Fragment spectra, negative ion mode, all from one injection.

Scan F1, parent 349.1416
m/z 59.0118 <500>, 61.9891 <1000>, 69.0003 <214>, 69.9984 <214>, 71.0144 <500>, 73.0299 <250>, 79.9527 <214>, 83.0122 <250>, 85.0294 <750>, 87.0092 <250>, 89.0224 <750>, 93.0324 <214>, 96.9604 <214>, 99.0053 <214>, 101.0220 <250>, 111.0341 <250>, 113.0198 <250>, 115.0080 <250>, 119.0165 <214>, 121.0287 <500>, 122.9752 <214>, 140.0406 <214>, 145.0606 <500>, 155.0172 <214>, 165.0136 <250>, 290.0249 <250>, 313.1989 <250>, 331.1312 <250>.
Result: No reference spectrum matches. Formula: undetermined. Low-mass fragments fit 87.0092 C3H3O3-, 73.0299 C3H5O2-, 71.0144 C3H3O2-. tR 400 s.

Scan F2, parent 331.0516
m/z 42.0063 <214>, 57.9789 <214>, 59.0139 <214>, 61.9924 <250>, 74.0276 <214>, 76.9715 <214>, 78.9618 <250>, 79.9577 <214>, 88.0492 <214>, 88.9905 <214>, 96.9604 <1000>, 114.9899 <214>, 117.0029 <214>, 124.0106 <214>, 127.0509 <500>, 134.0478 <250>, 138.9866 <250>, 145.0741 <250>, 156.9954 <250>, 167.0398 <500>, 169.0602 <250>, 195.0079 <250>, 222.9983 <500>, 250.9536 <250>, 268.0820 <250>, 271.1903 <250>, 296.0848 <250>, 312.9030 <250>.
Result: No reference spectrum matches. Formula candidates: C13H16ClN2O4S- (69% of fragment height). Low-mass fragments fit 59.0139 C2H3O2-. tR 400 s.

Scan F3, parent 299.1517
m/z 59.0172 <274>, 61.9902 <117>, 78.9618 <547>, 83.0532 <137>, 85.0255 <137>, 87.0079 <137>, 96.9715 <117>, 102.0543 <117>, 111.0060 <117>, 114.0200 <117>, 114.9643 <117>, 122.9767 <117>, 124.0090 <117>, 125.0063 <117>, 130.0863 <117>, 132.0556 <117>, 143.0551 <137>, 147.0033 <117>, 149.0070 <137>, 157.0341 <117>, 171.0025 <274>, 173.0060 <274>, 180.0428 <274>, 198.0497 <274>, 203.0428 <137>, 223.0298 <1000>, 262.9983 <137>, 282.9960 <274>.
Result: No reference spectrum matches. Formula: undetermined. Low-mass fragments fit 87.0079 C3H3O3-. tR 399 s.

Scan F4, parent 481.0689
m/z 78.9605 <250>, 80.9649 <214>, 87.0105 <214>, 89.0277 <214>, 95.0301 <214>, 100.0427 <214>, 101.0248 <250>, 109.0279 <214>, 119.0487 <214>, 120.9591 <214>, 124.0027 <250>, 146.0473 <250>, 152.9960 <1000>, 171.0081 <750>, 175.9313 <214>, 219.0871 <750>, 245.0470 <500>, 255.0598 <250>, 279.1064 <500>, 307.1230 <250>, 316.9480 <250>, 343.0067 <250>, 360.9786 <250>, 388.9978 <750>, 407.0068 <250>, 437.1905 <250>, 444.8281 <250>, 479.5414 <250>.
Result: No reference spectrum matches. Formula: undetermined. Low-mass fragments fit 100.0427 C4H6NO2-, 87.0105 C3H3O3-. tR 400 s.

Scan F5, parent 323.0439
m/z 41.9990 <96> [CNO-], 59.0129 <224> [C2H3O2-], 71.0144 <112> [C3H3O2-], 72.9938 <112> [C2HO3-], 74.0240 <112> [C2H4NO2-], 75.0090 <96> [C2H3O3-], 76.0275 <112>, 78.9581 <560> [O3P-], 80.9623 <96>, 81.9516 <96>, 83.0494 <96> [C5H7O-], 87.0144 <112>, 96.9715 <112> [H2O4P-], 111.0193 <448> [C4H3N2O2-], 113.0587 <224>, 120.9669 <112>, 125.0299 <112>, 135.0209 <112>, 142.0433 <112>, 157.0482 <112>, 158.0996 <96> [C8H13FNO- loss of C2NO6P], 158.9613 <112> [C3N2O4P- loss of C7H13FO3], 160.0671 <96>, 164.0385 <96> [C5H7FNO4- loss of C5H6NO3P], 176.9973 <112>, 179.0015 <96>, 211.0009 <1000>, 250.9380 <224>.
Result: Tentative composition C10H13FN2O7P-. Estimated probability 0.57. tR 399 s.
Chance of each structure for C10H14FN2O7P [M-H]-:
- 38% Cc1cn(C2CC(F)C(COP(=O)(O)O)O2)c(=O)[nH]c1=O
- 62% none of these

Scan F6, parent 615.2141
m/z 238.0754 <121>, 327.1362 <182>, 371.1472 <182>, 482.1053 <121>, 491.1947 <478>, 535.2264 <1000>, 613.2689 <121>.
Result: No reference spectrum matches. Formula candidates: C25H35N4O14- (90% of fragment height). tR 398 s.

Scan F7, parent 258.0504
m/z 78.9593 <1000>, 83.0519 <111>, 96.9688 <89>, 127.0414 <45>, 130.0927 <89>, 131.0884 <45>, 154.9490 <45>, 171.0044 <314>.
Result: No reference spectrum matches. Formula candidates: C9H12ClF3NO2- (52% of fragment height). tR 399 s.

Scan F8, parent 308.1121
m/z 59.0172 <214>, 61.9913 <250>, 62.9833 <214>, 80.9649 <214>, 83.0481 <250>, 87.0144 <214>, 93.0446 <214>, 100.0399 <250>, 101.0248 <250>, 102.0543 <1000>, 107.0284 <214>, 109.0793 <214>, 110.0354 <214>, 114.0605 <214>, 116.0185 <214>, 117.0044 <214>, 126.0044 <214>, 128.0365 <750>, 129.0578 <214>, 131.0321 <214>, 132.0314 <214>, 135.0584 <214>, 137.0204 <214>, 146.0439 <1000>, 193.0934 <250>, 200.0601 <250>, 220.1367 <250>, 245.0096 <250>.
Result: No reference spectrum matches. Formula: undetermined. Low-mass fragments fit 128.0365 C5H6NO3-, 110.0354 C4H4N3O-, 109.0793 C6H9N2-. tR 399 s.

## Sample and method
Source: Haliotis discus hannai
MS platform: ABI Sciex 5600 TripleTOF
Preparation in this study: Hepatopancreas of three pooled abalones ground in liquid nitrogen, extracted with methanol:acetonitrile:water 2:2:1, dried and reconstituted; HILIC UHPLC (BEH Amide) on TripleTOF 6600, positive and negative mode.
Study design: Juvenile Pacific abalone were acclimated at 10 °C or 30 °C for 62 days, then exposed to acute 31 °C heat stress. Hepatopancreas metabolomes were compared before and after heat exposure to study metabolic adaptation to heat.
Run details: acclimation: 30 °C for 62 days; method: negative ion mode, HILIC; material: hepatopancreas; treatment: 31 °C acute heat for 3 hours
Data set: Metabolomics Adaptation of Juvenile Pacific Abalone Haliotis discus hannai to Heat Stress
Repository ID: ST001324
